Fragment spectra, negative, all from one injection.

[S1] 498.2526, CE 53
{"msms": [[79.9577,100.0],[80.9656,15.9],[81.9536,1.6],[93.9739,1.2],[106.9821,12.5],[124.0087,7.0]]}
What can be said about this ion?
C25H40NO7S-; most likely C25H41NO7S as [M-H]-. No structure assigned. The spectrum may be mixed. Retention 3.4 min.
Ranked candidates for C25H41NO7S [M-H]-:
  CC(CC(=O)NCCS(=O)(=O)O)C1CCC2C3C(=O)CC4CC(O)CCC4(C)C3CC(O)C12C (in silico) 0.12
  not listed 0.88
Peak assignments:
  80.9656 HO3S-

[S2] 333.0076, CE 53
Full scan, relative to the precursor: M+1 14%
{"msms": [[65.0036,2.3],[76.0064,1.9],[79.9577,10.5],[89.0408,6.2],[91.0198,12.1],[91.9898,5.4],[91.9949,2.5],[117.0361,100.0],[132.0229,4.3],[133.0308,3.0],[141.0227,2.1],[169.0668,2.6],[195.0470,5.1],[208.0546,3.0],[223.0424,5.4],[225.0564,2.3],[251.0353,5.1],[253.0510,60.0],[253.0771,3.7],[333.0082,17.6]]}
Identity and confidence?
C15H9O7S-; most likely C15H10O7S as [M-H]-. No structure assigned. Retention 3.3 min.

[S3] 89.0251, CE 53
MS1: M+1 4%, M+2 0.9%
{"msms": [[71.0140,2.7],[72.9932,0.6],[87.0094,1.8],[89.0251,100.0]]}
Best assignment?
C3H5O3-; most likely C3H6O3 as [M-H]-. No structure assigned. Retention 3.2 min.
Ranked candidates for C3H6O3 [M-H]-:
  Lactic acid, CC(O)C(=O)O 0.24
  1,1-dihydroxypropan-2-one, CC(=O)C(O)O 0.08
  Dihydroxyacetone, O=C(CO)CO 0.06
  prop-2-ene-1,1,2-triol, C=C(O)C(O)O 0.05
  3,3-dihydroxypropanal, O=CCC(O)O 0.04
  not listed 0.53
Peak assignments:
  71.0140 C3H3O2- (H2O lost)
  72.9932 C2HO3- (CH4 lost)
  89.0251 precursor

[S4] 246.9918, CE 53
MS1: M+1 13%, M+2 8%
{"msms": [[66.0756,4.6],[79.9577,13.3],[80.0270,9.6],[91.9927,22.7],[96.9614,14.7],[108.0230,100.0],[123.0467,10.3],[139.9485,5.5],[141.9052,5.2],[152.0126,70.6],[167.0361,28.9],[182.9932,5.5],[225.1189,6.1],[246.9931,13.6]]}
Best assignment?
The ion is C8H7O7S-. A better scan would help confirm this. Retention 3.3 min.

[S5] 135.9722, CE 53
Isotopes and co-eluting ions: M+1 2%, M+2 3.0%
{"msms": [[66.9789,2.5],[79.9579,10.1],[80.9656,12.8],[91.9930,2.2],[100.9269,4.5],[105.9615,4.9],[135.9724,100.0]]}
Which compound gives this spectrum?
Reads as inorganic or metal-containing ion. A better scan would help confirm this. Retention 3.3 min.

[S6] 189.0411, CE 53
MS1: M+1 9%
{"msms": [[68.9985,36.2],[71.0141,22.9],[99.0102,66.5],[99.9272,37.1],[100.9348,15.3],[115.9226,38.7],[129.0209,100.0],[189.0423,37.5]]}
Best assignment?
The ion is C7H9O6-. A better scan would help confirm this. Much of the strong signal is not assigned to this ion. Retention 3.3 min.

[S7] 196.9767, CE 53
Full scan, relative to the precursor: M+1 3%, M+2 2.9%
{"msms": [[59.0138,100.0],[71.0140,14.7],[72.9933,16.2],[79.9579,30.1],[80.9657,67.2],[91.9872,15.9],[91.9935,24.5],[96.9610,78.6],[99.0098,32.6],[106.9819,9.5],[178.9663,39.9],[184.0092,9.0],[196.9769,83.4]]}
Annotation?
Neutral losses: H2O to 178.9663. By mass alone: 72.9933 C2HO3-, 71.0140 C3H3O2-, 59.0138 C2H3O2-. No confident formula. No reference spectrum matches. Retention 3.2 min.

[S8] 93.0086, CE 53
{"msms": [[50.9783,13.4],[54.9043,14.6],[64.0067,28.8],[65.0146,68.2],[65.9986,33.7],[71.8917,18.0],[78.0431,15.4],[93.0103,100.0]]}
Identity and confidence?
Neutral losses: HCN to 65.9986, CO to 65.0146. No confident formula. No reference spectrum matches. Retention 3.2 min.

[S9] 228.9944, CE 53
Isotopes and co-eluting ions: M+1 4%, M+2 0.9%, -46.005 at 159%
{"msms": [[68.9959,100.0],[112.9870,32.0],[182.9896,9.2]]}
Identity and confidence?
The ion is C4H3F6O4-. Retention 3.2 min.
Peak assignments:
  68.9959 CF3- (C3H3F3O4 lost)
  182.9896 C3HF6O2- (CH2O2 lost)

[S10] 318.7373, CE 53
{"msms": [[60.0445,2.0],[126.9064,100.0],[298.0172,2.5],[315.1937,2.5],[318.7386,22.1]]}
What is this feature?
Reads as inorganic or metal-containing ion. Retention 3.2 min.

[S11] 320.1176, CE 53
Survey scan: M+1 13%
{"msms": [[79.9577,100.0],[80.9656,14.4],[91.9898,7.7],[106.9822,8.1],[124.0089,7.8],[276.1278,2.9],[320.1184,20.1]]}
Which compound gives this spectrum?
Tentative formulas, best first: C13H22NO6S-, score 0.13. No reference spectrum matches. Retention 3.3 min.

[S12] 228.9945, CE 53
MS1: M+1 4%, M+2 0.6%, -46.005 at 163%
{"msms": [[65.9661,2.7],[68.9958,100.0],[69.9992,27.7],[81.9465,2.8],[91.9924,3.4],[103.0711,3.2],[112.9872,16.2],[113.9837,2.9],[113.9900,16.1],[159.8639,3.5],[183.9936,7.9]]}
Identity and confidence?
The ion is C4H3F6O4-. Likely class: Organooxygen compounds. A better scan would help confirm this. Retention 3.1 min.
Peak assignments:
  68.9958 CF3- (C3H3F3O4 lost)

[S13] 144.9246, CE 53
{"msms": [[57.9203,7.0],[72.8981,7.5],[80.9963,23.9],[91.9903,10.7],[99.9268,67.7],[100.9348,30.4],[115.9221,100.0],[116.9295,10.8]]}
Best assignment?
Reads as inorganic or metal-containing ion. The spectrum may be mixed. Retention 3.1 min.

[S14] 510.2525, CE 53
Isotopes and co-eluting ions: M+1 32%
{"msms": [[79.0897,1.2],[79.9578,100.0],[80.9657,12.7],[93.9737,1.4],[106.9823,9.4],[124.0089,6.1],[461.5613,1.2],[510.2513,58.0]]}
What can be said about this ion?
Best ion formula, uncertain: C26H40NO7S-. Retention 3.3 min.
Peak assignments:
  80.9657 HO3S-
  510.2513 precursor

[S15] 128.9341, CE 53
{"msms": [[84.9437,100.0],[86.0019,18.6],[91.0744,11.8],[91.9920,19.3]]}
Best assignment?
Reads as inorganic or metal-containing ion. A better scan would help confirm this. Retention 3.2 min.

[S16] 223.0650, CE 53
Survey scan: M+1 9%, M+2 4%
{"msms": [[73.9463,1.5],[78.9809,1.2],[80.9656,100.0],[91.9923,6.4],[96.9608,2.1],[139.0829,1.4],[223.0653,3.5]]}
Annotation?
C8H15O5S-; most likely C8H16O5S as [M-H]-. No structure assigned. Retention 3.3 min.
Peak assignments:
  80.9656 HO3S- (C8H14O2 lost)
  223.0653 precursor

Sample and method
MS platform: Thermo Q Exactive Orbitrap
Run type: pooled QC
Sample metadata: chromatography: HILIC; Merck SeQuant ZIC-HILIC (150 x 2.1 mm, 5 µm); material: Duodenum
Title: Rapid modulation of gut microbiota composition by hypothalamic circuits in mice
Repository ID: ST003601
